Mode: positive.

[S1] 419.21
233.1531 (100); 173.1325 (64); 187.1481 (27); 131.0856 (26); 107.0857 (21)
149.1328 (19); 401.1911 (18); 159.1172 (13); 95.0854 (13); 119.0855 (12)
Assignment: Small ions: 173.1325 C13H17+, 159.1172 C12H15+, 149.1328 C11H17+, 131.0856 C10H11+, 119.0855 C9H11+, 107.0857 C8H11+, 95.0854 C7H11+. tR 470 s.

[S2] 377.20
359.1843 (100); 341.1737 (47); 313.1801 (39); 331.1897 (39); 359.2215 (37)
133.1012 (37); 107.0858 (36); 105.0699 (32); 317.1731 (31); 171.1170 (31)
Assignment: Small ions: 171.1170 C13H15+, 133.1012 C10H13+, 107.0858 C8H11+, 105.0699 C8H9+. tR 456 s.

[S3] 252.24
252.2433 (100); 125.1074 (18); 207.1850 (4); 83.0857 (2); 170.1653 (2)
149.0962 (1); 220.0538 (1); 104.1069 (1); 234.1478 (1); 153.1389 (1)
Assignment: Not annotated. tR 451 s.

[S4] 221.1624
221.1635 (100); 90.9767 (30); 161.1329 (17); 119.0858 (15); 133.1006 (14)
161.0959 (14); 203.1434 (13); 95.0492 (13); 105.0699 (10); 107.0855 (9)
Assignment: Small ions: 133.1006 C10H13+. tR 453 s.

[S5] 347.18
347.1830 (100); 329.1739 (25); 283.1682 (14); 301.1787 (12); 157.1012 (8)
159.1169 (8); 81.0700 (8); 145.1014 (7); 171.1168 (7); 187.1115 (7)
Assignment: Small ions: 171.1168 C13H15+, 159.1169 C12H15+, 157.1012 C12H13+, 145.1014 C11H13+, 81.0700 C6H9+. tR 466 s.

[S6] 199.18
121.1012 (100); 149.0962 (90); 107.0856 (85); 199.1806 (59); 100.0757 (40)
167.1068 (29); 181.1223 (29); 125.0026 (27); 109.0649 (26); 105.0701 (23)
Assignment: Small ions: 100.0757 C5H10NO+. tR 457 s.

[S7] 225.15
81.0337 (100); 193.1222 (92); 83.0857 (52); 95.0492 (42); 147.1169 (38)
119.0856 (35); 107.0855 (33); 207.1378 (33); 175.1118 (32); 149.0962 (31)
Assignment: Small ions: 149.0962 C10H13O+, 147.1169 C11H15+, 119.0856 C9H11+, 107.0855 C8H11+, 95.0492 C6H7O+, 83.0857 C6H11+, 81.0337 C5H5O+. tR 460 s.

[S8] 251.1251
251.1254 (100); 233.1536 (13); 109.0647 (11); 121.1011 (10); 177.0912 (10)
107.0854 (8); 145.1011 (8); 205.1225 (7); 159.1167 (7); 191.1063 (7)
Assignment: Small ions: 121.1011 C9H13+, 109.0647 C7H9O+, 107.0854 C8H11+. tR 451 s.

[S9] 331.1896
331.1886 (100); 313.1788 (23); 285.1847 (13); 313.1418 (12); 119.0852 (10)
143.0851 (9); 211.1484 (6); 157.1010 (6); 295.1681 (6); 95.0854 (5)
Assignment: Small ions: 157.1010 C12H13+, 143.0851 C11H11+, 119.0852 C9H11+, 95.0854 C7H11+. tR 467 s.

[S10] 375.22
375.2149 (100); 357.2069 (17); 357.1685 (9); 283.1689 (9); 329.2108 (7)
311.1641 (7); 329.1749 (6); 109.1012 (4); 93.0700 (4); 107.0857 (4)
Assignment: Small ions: 109.1012 C8H13+, 107.0857 C8H11+, 93.0700 C7H9+. tR 462 s.

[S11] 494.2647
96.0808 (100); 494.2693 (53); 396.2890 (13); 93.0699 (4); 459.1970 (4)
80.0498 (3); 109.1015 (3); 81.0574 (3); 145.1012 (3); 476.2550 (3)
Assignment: Small ions: 96.0808 C6H10N+. tR 468 s.

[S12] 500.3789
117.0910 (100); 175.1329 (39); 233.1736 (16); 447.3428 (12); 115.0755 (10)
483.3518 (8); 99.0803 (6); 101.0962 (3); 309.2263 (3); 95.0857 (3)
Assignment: Small ions: 117.0910 C6H13O2+, 115.0755 C6H11O2+, 99.0803 C6H11O+. tR 462 s.

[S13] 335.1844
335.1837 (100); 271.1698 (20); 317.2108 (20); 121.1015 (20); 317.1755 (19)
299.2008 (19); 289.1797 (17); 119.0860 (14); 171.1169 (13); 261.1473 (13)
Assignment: Small ions: 171.1169 C13H15+, 121.1015 C9H13+, 119.0860 C9H11+. tR 464 s.

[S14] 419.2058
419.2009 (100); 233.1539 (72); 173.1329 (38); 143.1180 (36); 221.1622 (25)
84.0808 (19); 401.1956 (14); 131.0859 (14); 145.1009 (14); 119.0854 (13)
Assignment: Small ions: 173.1329 C13H17+, 145.1009 C11H13+, 143.1180 C7H15N2O+, 131.0859 C10H11+, 119.0854 C9H11+, 84.0808 C5H10N+. Often a marker: 84.0808 (lysine or pipecolate immonium); isomers are possible. tR 452 s.

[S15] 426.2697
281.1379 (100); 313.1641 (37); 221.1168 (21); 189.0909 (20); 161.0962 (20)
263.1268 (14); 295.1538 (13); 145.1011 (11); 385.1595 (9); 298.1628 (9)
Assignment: Small ions: 145.1011 C11H13+. tR 459 s.

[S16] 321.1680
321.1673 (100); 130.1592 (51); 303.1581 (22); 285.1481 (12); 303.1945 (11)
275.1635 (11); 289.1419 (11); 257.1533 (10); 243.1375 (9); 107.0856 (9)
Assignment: Small ions: 130.1592 C8H20N+, 107.0856 C8H11+. tR 469 s.

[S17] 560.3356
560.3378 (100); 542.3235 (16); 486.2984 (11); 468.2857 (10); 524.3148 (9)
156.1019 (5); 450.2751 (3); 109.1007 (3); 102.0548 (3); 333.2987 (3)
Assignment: Small ions: 156.1019 C8H14NO2+, 109.1007 C8H13+, 102.0548 C4H8NO2+. tR 466 s.

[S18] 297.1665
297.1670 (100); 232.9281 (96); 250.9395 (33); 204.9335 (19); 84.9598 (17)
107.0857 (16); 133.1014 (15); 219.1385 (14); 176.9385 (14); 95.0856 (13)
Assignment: Small ions: 133.1014 C10H13+, 107.0857 C8H11+, 95.0856 C7H11+. tR 461 s.

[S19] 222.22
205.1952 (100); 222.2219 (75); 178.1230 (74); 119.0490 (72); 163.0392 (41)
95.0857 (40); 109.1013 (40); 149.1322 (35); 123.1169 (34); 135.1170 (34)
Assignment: Small ions: 149.1322 C11H17+, 135.1170 C10H15+, 123.1169 C9H15+, 109.1013 C8H13+, 95.0857 C7H11+. tR 454 s.

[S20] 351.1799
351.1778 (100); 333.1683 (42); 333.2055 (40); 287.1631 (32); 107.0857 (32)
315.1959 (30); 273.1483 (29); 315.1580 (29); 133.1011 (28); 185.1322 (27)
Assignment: Small ions: 133.1011 C10H13+, 107.0857 C8H11+. tR 464 s.

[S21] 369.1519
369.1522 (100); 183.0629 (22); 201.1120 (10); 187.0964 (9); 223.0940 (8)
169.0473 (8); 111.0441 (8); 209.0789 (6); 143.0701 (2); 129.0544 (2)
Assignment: Small ions: 143.0701 C7H11O3+, 129.0544 C6H9O3+, 111.0441 C6H7O2+. tR 454 s.

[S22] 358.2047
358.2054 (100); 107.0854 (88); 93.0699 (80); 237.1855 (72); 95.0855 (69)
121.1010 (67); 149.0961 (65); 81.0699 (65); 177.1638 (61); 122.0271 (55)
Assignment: Small ions: 149.0961 C10H13O+, 121.1010 C9H13+, 107.0854 C8H11+, 95.0855 C7H11+, 93.0699 C7H9+, 81.0699 C6H9+. tR 463 s.

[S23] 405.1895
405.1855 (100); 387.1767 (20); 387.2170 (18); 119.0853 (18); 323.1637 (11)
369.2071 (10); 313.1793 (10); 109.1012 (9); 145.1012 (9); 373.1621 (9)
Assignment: Small ions: 145.1012 C11H13+, 119.0853 C9H11+, 109.1012 C8H13+. tR 467 s.

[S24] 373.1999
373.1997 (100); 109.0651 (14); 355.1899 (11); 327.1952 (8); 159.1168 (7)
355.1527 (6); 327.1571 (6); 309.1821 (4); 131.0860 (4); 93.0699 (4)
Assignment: Small ions: 159.1168 C12H15+, 131.0860 C10H11+, 109.0651 C7H9O+, 93.0699 C7H9+. tR 466 s.

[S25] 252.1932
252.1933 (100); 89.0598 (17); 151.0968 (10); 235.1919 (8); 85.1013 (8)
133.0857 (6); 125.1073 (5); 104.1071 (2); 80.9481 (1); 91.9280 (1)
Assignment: Small ions: 151.0968 C6H15O4+, 133.0857 C6H13O3+, 104.1071 C5H14NO+, 89.0598 C4H9O2+, 85.1013 C6H13+. Often a marker: 133.0857 (polyethylene glycol unit), 89.0598 (polyethylene glycol unit); isomers are possible. tR 458 s.

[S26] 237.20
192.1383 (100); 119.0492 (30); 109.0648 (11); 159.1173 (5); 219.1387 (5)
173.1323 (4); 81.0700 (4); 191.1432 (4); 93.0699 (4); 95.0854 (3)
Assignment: Not annotated. tR 473 s.

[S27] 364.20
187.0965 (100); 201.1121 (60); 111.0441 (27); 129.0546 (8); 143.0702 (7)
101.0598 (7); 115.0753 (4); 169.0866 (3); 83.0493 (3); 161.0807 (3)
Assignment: Small ions: 143.0702 C7H11O3+, 129.0546 C6H9O3+, 111.0441 C6H7O2+, 101.0598 C5H9O2+. tR 455 s.

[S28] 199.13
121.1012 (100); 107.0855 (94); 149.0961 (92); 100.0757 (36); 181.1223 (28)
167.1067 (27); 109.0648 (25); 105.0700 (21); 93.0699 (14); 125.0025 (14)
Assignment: Unassigned. tR 456 s.

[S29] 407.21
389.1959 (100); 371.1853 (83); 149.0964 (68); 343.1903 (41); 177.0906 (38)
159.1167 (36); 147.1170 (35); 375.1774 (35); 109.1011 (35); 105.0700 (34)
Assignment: Small ions: 159.1167 C12H15+, 149.0964 C10H13O+, 147.1170 C11H15+, 109.1011 C8H13+, 105.0700 C8H9+. tR 464 s.

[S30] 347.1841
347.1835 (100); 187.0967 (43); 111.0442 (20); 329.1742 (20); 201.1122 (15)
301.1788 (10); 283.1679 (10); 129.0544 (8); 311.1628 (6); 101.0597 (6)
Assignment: Small ions: 129.0544 C6H9O3+, 111.0442 C6H7O2+, 101.0597 C5H9O2+. tR 454 s.

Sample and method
Source given for the study: environmental samples
MS platform: Q Exactive
Material: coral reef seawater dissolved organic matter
Extract: PPL solid phase extraction
Setting: coral reef
Project: Coral Reef DOM - HRAMP
